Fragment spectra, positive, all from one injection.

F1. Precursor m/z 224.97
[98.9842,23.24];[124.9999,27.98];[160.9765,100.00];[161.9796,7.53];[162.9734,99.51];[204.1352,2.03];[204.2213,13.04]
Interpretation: Likely inorganic or metal-containing ion. Elutes at 257 s.

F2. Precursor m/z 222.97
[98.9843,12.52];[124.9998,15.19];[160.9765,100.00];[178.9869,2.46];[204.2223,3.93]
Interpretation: Reads as calcium adduct ion (CaC8H6NO2Cl+). Elutes at 148 s.

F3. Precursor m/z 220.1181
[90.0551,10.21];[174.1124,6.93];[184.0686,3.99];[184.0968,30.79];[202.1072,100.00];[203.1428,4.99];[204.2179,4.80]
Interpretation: By mass alone: 174.1124 C8H16NO3+, 90.0551 C3H8NO2+. No formula scored well. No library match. Elutes at 134 s.

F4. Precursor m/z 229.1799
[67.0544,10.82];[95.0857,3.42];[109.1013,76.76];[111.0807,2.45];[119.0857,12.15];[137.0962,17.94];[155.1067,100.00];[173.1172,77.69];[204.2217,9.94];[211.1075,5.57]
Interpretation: By mass alone: 173.1172 C9H17O3+, 155.1067 C9H15O2+, 109.1013 C8H13+, 67.0544 C5H7+. No formula scored well. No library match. Elutes at 269 s.

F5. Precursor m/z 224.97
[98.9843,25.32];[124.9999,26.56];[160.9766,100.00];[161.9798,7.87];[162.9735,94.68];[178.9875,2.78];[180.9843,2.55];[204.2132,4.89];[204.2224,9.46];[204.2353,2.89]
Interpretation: Likely inorganic or metal-containing ion. Elutes at 133 s.

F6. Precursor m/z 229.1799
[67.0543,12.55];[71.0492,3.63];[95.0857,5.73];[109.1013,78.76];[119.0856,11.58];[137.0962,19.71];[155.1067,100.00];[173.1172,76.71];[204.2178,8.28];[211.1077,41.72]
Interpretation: By mass alone: 173.1172 C9H17O3+, 155.1067 C9H15O2+, 109.1013 C8H13+, 95.0857 C7H11+, 67.0543 C5H7+. No formula scored well. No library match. Elutes at 210 s.

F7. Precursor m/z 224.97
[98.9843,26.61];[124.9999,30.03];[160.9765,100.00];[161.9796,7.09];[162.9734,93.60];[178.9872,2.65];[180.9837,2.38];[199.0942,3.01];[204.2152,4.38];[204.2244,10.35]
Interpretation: Likely inorganic or metal-containing ion. Elutes at 199 s.

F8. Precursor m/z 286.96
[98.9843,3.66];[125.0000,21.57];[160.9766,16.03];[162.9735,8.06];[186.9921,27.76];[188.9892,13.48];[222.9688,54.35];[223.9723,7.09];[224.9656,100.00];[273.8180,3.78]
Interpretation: Likely inorganic or metal-containing ion. Elutes at 230 s.

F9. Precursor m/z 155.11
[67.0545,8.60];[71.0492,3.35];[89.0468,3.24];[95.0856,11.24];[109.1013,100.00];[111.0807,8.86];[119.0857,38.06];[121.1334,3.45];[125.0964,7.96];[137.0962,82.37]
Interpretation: No formula scored well. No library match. Elutes at 173 s.

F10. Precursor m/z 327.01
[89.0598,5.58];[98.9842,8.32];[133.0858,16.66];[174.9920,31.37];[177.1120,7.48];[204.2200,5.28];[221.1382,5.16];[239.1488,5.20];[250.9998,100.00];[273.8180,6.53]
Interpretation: By mass alone: 89.0598 C4H9O2+. No formula scored well. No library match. Elutes at 282 s.

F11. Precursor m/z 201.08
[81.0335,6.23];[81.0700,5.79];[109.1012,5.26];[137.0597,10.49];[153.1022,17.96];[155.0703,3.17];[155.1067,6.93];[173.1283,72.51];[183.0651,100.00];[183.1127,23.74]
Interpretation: By mass alone: 155.1067 C9H15O2+, 153.1022 C8H13N2O+, 109.1012 C8H13+, 81.0700 C6H9+, 81.0335 C5H5O+. No formula scored well. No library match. Elutes at 154 s.

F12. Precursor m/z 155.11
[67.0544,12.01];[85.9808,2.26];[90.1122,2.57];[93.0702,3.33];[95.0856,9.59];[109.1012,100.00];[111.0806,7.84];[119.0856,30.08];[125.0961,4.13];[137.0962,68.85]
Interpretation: No formula scored well. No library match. Elutes at 211 s.

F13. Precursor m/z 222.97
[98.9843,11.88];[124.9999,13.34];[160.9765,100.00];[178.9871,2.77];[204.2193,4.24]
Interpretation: Reads as calcium adduct ion (CaC8H6NO2Cl+). Elutes at 247 s.

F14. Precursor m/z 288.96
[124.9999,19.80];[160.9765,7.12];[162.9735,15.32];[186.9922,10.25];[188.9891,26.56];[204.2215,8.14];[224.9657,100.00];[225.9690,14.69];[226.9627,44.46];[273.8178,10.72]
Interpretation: Likely inorganic or metal-containing ion. Elutes at 164 s.

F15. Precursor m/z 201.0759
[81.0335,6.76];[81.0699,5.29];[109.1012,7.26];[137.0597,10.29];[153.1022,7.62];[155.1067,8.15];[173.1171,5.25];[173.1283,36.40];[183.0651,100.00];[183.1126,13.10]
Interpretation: By mass alone: 137.0597 C8H9O2+, 81.0699 C6H9+, 81.0335 C5H5O+. No formula scored well. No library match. Elutes at 157 s.

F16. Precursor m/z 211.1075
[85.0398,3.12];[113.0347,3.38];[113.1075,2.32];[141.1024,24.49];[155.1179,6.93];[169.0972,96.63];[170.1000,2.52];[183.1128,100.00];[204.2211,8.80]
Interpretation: By mass alone: 169.0972 C8H13N2O2+, 155.1179 C8H15N2O+, 141.1024 C7H13N2O+. No formula scored well. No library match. Elutes at 163 s.

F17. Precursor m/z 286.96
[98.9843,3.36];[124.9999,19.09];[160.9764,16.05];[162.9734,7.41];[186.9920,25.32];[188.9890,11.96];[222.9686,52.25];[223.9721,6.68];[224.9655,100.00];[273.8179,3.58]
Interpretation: Likely inorganic or metal-containing ion. Elutes at 190 s.

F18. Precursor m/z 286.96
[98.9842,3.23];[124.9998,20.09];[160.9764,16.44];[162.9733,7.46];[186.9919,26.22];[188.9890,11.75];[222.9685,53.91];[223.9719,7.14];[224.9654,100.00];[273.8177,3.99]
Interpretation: Likely inorganic or metal-containing ion. Elutes at 292 s.

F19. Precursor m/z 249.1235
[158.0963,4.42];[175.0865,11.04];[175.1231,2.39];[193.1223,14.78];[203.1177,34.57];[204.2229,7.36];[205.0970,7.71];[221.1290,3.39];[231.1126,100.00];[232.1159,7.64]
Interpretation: Reads as calcium adduct ion (CaC9H23NO4+). Elutes at 271 s.

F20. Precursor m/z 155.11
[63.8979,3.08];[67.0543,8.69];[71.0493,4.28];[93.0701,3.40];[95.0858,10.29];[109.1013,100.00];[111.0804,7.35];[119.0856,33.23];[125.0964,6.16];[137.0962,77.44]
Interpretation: No formula scored well. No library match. Elutes at 270 s.

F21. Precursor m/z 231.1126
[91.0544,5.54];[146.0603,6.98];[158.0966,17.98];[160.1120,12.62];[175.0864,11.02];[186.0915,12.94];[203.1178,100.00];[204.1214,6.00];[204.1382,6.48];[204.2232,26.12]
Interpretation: By mass alone: 160.1120 C11H14N+, 158.0966 C11H12N+, 91.0544 C7H7+. No formula scored well. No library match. Elutes at 273 s.

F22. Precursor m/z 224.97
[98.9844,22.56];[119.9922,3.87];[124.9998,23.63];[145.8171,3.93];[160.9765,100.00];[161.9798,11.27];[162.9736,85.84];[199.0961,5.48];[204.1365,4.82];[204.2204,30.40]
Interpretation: Likely inorganic or metal-containing ion. Elutes at 165 s.

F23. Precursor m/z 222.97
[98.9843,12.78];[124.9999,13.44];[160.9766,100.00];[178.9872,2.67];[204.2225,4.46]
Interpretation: Reads as calcium adduct ion (CaC8H6NO2Cl+). Elutes at 189 s.

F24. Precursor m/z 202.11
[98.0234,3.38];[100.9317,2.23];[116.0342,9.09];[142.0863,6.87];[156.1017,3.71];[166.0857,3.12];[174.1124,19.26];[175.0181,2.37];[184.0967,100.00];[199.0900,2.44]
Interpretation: No formula scored well. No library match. Elutes at 135 s.

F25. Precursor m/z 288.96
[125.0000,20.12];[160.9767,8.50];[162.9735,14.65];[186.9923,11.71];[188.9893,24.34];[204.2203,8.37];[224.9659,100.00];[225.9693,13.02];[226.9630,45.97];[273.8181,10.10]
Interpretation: Likely inorganic or metal-containing ion. Elutes at 129 s.

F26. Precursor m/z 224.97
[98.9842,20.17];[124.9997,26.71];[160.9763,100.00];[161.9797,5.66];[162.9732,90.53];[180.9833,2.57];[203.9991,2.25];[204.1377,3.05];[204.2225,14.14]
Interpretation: Likely inorganic or metal-containing ion. Elutes at 303 s.

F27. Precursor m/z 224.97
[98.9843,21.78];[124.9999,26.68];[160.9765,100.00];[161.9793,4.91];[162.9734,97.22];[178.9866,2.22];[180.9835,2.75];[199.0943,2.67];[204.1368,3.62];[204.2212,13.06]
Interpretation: Likely inorganic or metal-containing ion. Elutes at 231 s.

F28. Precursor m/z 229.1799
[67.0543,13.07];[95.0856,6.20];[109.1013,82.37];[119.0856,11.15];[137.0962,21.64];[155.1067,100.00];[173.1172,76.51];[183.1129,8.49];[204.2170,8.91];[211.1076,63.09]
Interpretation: By mass alone: 173.1172 C9H17O3+, 155.1067 C9H15O2+, 109.1013 C8H13+, 95.0856 C7H11+, 67.0543 C5H7+. No formula scored well. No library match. Elutes at 172 s.

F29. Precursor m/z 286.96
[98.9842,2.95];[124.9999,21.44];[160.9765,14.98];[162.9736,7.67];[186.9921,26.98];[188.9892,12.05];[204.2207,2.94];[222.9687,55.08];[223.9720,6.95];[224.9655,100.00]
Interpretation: Likely inorganic or metal-containing ion. Elutes at 144 s.

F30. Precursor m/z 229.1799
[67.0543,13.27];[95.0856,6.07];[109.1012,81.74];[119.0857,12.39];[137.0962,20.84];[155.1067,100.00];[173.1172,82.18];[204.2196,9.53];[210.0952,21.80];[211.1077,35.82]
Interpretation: By mass alone: 173.1172 C9H17O3+, 155.1067 C9H15O2+, 109.1012 C8H13+, 95.0856 C7H11+, 67.0543 C5H7+. No formula scored well. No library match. Elutes at 119 s.

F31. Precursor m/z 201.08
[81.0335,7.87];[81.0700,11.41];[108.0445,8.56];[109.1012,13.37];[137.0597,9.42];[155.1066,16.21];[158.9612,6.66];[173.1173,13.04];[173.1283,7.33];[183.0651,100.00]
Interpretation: By mass alone: 155.1066 C9H15O2+, 109.1012 C8H13+, 108.0445 C6H6NO+, 81.0700 C6H9+, 81.0335 C5H5O+. No formula scored well. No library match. Elutes at 200 s.

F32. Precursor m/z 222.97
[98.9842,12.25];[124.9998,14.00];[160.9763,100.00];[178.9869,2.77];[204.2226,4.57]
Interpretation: Reads as calcium adduct ion (CaC8H6NO2Cl+). Elutes at 301 s.

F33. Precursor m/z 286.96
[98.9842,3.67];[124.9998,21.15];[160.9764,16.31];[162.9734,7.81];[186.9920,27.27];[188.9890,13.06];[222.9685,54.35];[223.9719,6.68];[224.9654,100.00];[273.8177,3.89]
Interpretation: Likely inorganic or metal-containing ion. Elutes at 251 s.

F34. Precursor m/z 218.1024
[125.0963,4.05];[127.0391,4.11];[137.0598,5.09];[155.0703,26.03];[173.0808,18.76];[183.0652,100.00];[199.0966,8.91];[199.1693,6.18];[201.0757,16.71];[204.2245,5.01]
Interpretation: By mass alone: 173.0808 C8H13O4+, 155.0703 C8H11O3+. No formula scored well. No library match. Elutes at 159 s.

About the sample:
Organism listed for the study: Bacteria
Acquired on: LTQ Orbitrap
Preparation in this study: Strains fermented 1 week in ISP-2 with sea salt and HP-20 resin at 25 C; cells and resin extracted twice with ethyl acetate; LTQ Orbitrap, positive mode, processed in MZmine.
This injection: method: LTQ Orbitrap positive mode; material: fermentation extract (cells and resin, ethyl acetate); strain: isolate KP088; medium: ISP-2 broth with sea salt
Study: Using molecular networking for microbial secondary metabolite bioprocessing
Tags: Actinomycetes, Bacillus
